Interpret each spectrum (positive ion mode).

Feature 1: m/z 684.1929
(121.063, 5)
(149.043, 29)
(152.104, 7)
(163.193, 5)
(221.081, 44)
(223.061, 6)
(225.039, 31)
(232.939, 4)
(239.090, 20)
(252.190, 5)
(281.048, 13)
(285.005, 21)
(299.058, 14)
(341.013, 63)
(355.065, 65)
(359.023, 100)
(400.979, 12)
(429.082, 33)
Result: Reads as siloxane background ion. Confidence 0.95. Observed at 5.3 min.

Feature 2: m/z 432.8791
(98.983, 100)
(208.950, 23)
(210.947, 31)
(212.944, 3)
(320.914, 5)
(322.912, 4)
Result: Reads as inorganic or metal-containing ion. Confidence 0.80. Observed at 5.4 min.

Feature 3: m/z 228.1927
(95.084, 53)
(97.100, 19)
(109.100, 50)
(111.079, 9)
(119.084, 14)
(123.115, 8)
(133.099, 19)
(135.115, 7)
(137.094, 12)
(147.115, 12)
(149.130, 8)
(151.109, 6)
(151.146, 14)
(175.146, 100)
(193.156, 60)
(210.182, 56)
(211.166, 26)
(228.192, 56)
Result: Mass differences fit NH3 to 211.166, H2O to 210.182, H2O + NH3 to 193.156. Observed at 6.8 min.

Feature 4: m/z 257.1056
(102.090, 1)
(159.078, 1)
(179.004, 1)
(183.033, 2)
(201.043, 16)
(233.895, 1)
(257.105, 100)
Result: Candidate ion formulas, none certain: C9H21O6S+ (score 0.08, explains 62%). Mass differences fit C4H8 to 201.043. Observed at 6.9 min.

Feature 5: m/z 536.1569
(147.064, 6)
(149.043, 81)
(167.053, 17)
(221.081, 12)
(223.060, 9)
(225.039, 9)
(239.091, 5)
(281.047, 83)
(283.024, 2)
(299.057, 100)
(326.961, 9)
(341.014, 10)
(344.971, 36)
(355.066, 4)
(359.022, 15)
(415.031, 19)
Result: Reads as siloxane background ion. Confidence 0.95. Observed at 7.3 min.

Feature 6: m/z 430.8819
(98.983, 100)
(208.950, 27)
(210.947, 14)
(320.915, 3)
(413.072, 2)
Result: Reads as inorganic or metal-containing ion. Confidence 0.80. Observed at 7.8 min.

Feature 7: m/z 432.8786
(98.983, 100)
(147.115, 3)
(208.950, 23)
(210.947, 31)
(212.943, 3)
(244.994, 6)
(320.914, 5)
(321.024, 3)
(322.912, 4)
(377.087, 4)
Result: Reads as inorganic or metal-containing ion. Confidence 0.80. Observed at 7.9 min.

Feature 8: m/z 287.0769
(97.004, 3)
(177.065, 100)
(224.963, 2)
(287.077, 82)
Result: Candidate ion formulas, none certain: C13H11N4O4+ (score 0.19, explains 80%). Observed at 8.6 min.

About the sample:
Sample origin: Homo sapiens
Instrument: LTQ Orbitrap Velos
Method: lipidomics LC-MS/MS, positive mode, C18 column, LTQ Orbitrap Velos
Time: 48 h
Material: cultured lung cells, lipid extract
Strain: Calu-3
Treatment: pandemic H1N1 influenza virus (Cal04)
Extract: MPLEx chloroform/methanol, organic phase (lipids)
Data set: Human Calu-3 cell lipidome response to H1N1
Tags: omics, lipidomics, H7N9
